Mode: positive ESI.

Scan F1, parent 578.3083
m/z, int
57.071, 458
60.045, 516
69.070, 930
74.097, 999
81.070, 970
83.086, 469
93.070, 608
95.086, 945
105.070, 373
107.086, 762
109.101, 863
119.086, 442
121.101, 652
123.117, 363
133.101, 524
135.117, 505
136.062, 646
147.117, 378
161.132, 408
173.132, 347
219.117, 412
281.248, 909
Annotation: Low-mass fragments fit 161.132 C12H17+, 119.086 C9H11+, 109.101 C8H13+, 107.086 C8H11+, 105.070 C8H9+, 95.086 C7H11+, 93.070 C7H9+, 83.086 C6H11+, 81.070 C6H9+. It comes off at 601 s.

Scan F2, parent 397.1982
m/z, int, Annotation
69.070, 31, 
81.070, 45, C6H9+
83.086, 36, 
93.070, 32, 
95.086, 52, C7H11+
107.086, 37, 
109.102, 41, C8H13+
117.070, 40, 
121.101, 51, 
133.101, 38, 
145.065, 66, C10H9O+
147.080, 85, C10H11O+
159.080, 63, C11H11O+
159.117, 37, 
161.096, 32, 
173.096, 43, C12H13O+
185.096, 44, C13H13O+
187.112, 999, C13H15O+
188.115, 157, 
199.112, 58, C14H15O+ loss of C8H15NaO4
201.128, 40, C14H17O+ loss of C8H13NaO4
397.198, 139, C22H30NaO5+ (precursor)
Annotation: Best ion formula, uncertain: C22H30NaO5+. Estimated probability 0.61. It comes off at 602 s.

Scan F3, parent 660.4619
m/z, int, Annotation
60.045, 324, C2H6NO+
74.097, 714, C4H12N+
81.070, 501, C6H9+
95.086, 528, C7H11+
105.070, 288, C8H9+
107.086, 397, C8H11+
109.101, 541, C8H13+
119.086, 347, C9H11+
121.101, 374, 
133.101, 403, 
145.101, 400, 
147.117, 389, 
149.096, 357, C10H13O+
159.117, 319, 
161.133, 395, C12H17+
173.132, 368, 
175.148, 369, C13H19+
211.148, 337, C16H19+
253.195, 999, C19H25+
257.226, 594, C19H29+
271.205, 292, C19H27O+
358.238, 308, C22H32NO3+
Annotation: Best ion formula, uncertain: C42H62NO5+. This ion alone may not settle the call. Estimated probability 0.63. It comes off at 602 s.

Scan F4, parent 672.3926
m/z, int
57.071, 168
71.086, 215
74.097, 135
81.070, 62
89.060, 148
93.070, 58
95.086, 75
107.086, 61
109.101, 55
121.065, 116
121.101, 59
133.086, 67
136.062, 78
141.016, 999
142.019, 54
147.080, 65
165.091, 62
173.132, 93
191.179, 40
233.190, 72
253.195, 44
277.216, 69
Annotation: Low-mass fragments fit 147.080 C10H11O+, 121.065 C8H9O+, 109.101 C8H13+, 107.086 C8H11+, 95.086 C7H11+, 93.070 C7H9+, 89.060 C4H9O2+, 81.070 C6H9+, 74.097 C4H12N+. Formula candidates: C32H59NNaO12+ (score 0.14, explains 79%). It comes off at 602 s.

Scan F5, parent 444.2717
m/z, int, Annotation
57.071, 282, C4H9+
60.045, 793, C2H6NO+
69.070, 630, C5H9+
74.097, 285, C4H12N+
81.070, 611, C6H9+
83.086, 316, C6H11+
93.070, 364, C7H9+
95.086, 633, C7H11+
105.070, 244, C8H9+
107.086, 434, C8H11+
109.101, 495, C8H13+
119.086, 292, C9H11+
121.101, 454, 
123.117, 278, 
133.101, 406, 
135.117, 322, 
136.062, 344, 
147.117, 364, 
149.133, 258, C11H17+
372.267, 271, C24H36O3+•
373.276, 999, 
374.279, 327, 
Annotation: Best ion formula, uncertain: C24H39NNaO5+. This ion alone may not settle the call. Estimated probability 0.86. It comes off at 603 s.

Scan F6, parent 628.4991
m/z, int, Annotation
57.071, 252, C4H9+
60.045, 381, 
71.086, 282, C5H11+
74.097, 331, 
81.070, 170, C6H9+
89.060, 920, C4H9O2+
93.070, 127, C7H9+
95.086, 202, C7H11+
107.086, 145, C8H11+
109.101, 190, C8H13+
119.086, 112, C9H11+
121.065, 193, C8H9O+
121.101, 142, 
133.086, 443, 
133.101, 122, 
136.062, 119, 
141.016, 999, 
147.080, 117, C10H11O+
173.132, 287, 
187.112, 135, C13H15O+
255.210, 119, C19H27+
315.195, 113, 
Annotation: Best ion formula, uncertain: C32H70NO10+. Estimated probability 0.75. It comes off at 603 s.

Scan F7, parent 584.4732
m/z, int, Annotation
57.071, 85, C4H9+
60.045, 160, 
69.070, 67, C5H9+
71.086, 73, C5H11+
74.097, 131, 
81.070, 97, C6H9+
87.045, 46, C4H7O2+
89.060, 999, C4H9O2+
90.063, 47, 
93.070, 64, C7H9+
95.086, 111, C7H11+
107.086, 63, C8H11+
109.102, 81, C8H13+
119.086, 51, C9H11+
121.101, 56, 
133.086, 482, 
135.117, 52, 
136.062, 54, 
141.016, 81, 
157.101, 55, 
159.117, 47, 
177.112, 121, C8H17O4+
Annotation: [M+NH4]+ of C30H62O9; a weak lead is CCCCCCCCCCCCCCOCCOCCOCCOCCOCCOCCOCCOCCO or something close to it. Likely class: Organooxygen compounds. Estimated probability 0.59. It comes off at 604 s.
Possible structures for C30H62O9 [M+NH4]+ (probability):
  CCCCCCCCCCCCCCOCCOCCOCCOCCOCCOCCOCCOCCO (59%)
  other (41%)

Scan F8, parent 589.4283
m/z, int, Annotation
57.071, 41, C4H9+
60.045, 57, 
69.071, 45, C5H9+
74.097, 141, 
81.070, 72, C6H9+
93.070, 55, C7H9+
95.086, 88, C7H11+
105.070, 40, C8H9+
107.086, 62, C8H11+
109.101, 69, C8H13+
119.086, 46, C9H11+
121.101, 61, 
123.117, 34, 
133.101, 52, 
135.117, 42, 
136.062, 44, 
145.101, 34, 
147.117, 40, 
171.117, 36, 
173.132, 57, 
191.179, 39, C14H23+
589.429, 999, C30H62NaO9+ (precursor)
Annotation: Composition C30H62NaO9+; not identified further. Likely class: Organooxygen compounds. This ion alone may not settle the call. Estimated probability 0.95. It comes off at 604 s.

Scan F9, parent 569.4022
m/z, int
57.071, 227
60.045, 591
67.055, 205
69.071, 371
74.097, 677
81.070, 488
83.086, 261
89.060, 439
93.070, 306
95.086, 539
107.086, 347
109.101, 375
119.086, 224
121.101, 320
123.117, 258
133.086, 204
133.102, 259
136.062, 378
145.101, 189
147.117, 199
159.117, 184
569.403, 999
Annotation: Low-mass fragments fit 119.086 C9H11+, 109.101 C8H13+, 107.086 C8H11+, 95.086 C7H11+, 93.070 C7H9+, 89.060 C4H9O2+, 83.086 C6H11+, 81.070 C6H9+. Possible markers: 89.060 (polyethylene glycol unit). It comes off at 605 s.

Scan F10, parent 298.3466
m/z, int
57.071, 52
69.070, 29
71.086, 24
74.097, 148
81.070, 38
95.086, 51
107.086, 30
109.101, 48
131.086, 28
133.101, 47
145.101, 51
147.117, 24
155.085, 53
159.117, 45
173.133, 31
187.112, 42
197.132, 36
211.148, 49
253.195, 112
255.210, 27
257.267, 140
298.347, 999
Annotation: Composition C20H44N+; not identified further. It comes off at 605 s.

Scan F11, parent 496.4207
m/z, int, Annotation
57.071, 48, C4H9+
60.045, 36, 
69.071, 37, 
71.086, 28, 
74.097, 81, 
81.070, 53, C6H9+
83.086, 25, 
89.060, 999, 
90.063, 44, 
93.070, 28, 
95.086, 59, C7H11+
107.086, 33, 
109.101, 43, C8H13+
119.086, 28, 
121.101, 36, 
123.117, 23, 
133.086, 450, 
134.089, 32, 
135.117, 23, 
177.112, 108, 
195.122, 24, 
283.175, 108, C12H27O7+
Annotation: C26H58NO7+; most likely C26H54O7 as [M+NH4]+. No structure assigned. Estimated probability 0.90. It comes off at 607 s.
Possible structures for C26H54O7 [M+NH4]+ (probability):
  3,6,9,12,15,18-Hexaoxadotriacontan-1-ol, CCCCCCCCCCCCCCOCCOCCOCCOCCOCCOCCO (30%)
  CCCCCCCCCCCCC(C)OCCOCCOCCOCCOCCOCCO (in silico) (7%)
  other (63%)

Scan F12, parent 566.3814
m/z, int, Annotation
55.055, 255, C4H7+
57.071, 308, C4H9+
60.045, 510, C2H6NO+
69.071, 528, C5H9+
74.097, 548, C4H12N+
81.070, 479, C6H9+
83.086, 495, C6H11+
93.070, 231, C7H9+
95.086, 506, C7H11+
97.102, 263, C7H13+
107.086, 283, C8H11+
109.102, 377, C8H13+
119.086, 220, C9H11+
121.101, 256, 
123.117, 228, 
133.101, 321, 
135.117, 264, 
136.062, 215, 
159.117, 244, 
410.377, 235, C27H49NNa+ loss of C6H4O5
524.371, 439, C31H51NNaO4+ loss of C2H2O
566.379, 999, C33H53NNaO5+ (precursor)
Annotation: Best ion formula, uncertain: C33H53NNaO5+. This ion alone may not settle the call. Estimated probability 0.77. It comes off at 607 s.

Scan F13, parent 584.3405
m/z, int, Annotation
57.071, 437, C4H9+
60.045, 249, 
69.070, 163, C5H9+
71.086, 411, C5H11+
74.097, 373, 
81.070, 237, C6H9+
83.086, 122, C6H11+
85.102, 186, C6H13+
89.060, 999, C4H9O2+
93.070, 165, C7H9+
95.086, 256, C7H11+
107.086, 170, C8H11+
109.101, 169, C8H13+
119.086, 129, C9H11+
121.065, 182, C8H9O+
121.101, 132, 
133.086, 368, 
133.101, 123, 
136.062, 163, 
141.016, 526, 
157.101, 125, 
393.352, 181, 
Annotation: Best ion formula, uncertain: C30H50NO10+. This spectrum alone may not be enough to confirm it. Estimated probability 0.59. It comes off at 608 s.

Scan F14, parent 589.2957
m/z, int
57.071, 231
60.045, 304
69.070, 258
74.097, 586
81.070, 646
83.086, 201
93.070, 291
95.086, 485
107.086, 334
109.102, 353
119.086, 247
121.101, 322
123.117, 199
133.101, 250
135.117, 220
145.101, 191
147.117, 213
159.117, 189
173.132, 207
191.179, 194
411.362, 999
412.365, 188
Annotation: Low-mass fragments fit 119.086 C9H11+, 109.102 C8H13+, 107.086 C8H11+, 95.086 C7H11+, 93.070 C7H9+, 83.086 C6H11+, 81.070 C6H9+. It comes off at 608 s.

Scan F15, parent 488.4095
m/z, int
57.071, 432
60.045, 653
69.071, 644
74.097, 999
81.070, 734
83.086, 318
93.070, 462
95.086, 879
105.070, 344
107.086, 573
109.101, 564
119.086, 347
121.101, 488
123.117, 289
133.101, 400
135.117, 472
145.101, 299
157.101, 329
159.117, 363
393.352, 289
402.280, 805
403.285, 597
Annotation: Low-mass fragments fit 119.086 C9H11+, 109.101 C8H13+, 107.086 C8H11+, 105.070 C8H9+, 95.086 C7H11+, 93.070 C7H9+, 83.086 C6H11+, 81.070 C6H9+. It comes off at 608 s.

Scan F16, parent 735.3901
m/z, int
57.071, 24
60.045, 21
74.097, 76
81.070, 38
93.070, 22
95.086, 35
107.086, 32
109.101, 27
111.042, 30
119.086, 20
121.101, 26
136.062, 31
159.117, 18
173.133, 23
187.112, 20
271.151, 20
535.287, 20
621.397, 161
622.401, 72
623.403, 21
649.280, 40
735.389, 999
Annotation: Low-mass fragments fit 119.086 C9H11+, 109.101 C8H13+, 107.086 C8H11+, 95.086 C7H11+, 93.070 C7H9+, 81.070 C6H9+. It comes off at 609 s.

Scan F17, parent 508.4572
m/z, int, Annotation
57.071, 190, C4H9+
60.045, 147, 
67.055, 87, C5H7+
69.070, 159, C5H9+
71.086, 78, C5H11+
74.097, 999, 
81.070, 236, C6H9+
83.086, 97, C6H11+
93.070, 127, C7H9+
95.086, 235, C7H11+
105.070, 73, C8H9+
107.086, 142, C8H11+
109.101, 149, C8H13+
119.086, 100, C9H11+
121.101, 119, 
123.117, 86, 
133.101, 103, 
135.117, 120, 
145.101, 78, 
157.101, 91, 
159.117, 98, 
173.132, 80, 
Annotation: Best ion formula, uncertain: C28H62NO6+. This spectrum alone may not be enough to confirm it. Estimated probability 0.64. It comes off at 610 s.

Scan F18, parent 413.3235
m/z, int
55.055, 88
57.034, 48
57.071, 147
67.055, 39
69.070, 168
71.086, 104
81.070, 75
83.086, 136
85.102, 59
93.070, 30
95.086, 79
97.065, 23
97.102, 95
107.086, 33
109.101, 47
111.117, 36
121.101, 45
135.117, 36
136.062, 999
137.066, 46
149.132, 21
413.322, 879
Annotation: Composition C22H46NaO5+; not identified further. This ion alone may not settle the call. It comes off at 610 s.

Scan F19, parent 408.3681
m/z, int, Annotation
55.055, 158, C4H7+
57.071, 291, C4H9+
69.070, 999, C5H9+
70.074, 184, 
71.086, 112, C5H11+
81.070, 318, C6H9+
83.086, 469, C6H11+
89.060, 730, 
93.070, 134, C7H9+
95.086, 239, C7H11+
97.102, 113, C7H13+
107.086, 121, C8H11+
109.102, 144, C8H13+
133.086, 279, 
195.123, 307, C8H19O5+
199.112, 198, 
200.115, 211, 
237.127, 121, 
238.131, 177, 
265.157, 101, 
266.162, 146, 
390.287, 103, 
Annotation: [M+NH4]+ of C22H46O5; a weak lead is 2-[2-[2-(2-tetradecoxyethoxy)ethoxy]ethoxy]ethanol, CCCCCCCCCCCCCCOCCOCCOCCOCCO or something close to it. Likely class: Organooxygen compounds. A better scan would help confirm this. Estimated probability 0.59. It comes off at 610 s.
Possible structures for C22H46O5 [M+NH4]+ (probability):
  2-[2-[2-(2-tetradecoxyethoxy)ethoxy]ethoxy]ethanol, CCCCCCCCCCCCCCOCCOCCOCCOCCO (59%)
  other (41%)

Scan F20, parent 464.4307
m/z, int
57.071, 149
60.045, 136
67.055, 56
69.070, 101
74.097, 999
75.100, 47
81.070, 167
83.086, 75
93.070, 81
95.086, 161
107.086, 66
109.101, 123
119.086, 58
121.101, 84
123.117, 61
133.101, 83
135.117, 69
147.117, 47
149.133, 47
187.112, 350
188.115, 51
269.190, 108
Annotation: Low-mass fragments fit 119.086 C9H11+, 109.101 C8H13+, 107.086 C8H11+, 95.086 C7H11+, 93.070 C7H9+, 83.086 C6H11+, 81.070 C6H9+, 74.097 C4H12N+. It comes off at 610 s.

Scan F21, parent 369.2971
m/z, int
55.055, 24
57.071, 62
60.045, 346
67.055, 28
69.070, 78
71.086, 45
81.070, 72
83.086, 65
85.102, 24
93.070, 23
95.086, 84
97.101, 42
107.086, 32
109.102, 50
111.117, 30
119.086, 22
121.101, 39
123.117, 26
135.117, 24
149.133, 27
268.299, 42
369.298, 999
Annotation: Low-mass fragments fit 149.133 C11H17+, 119.086 C9H11+, 111.117 C8H15+, 109.102 C8H13+, 107.086 C8H11+, 97.101 C7H13+, 95.086 C7H11+, 93.070 C7H9+, 85.102 C6H13+, 83.086 C6H11+, 81.070 C6H9+. It comes off at 611 s.

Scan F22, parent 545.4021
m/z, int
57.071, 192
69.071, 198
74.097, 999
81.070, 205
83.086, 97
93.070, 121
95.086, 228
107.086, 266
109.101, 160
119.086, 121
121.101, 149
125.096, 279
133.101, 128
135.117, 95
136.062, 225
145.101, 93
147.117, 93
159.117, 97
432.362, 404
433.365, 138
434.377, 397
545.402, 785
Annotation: Low-mass fragments fit 125.096 C8H13O+, 119.086 C9H11+, 109.101 C8H13+, 107.086 C8H11+, 95.086 C7H11+, 93.070 C7H9+, 83.086 C6H11+, 81.070 C6H9+. It comes off at 611 s.

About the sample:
Source given for the study: environmental samples
Instrument: Q Exactive HF
Preparation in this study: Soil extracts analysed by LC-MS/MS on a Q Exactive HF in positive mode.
Method: positive mode LC-MS/MS, Q Exactive HF
Setting: forest
Material: forest soil
Title: Tuebingen Forest Soil Meta-Metabolome
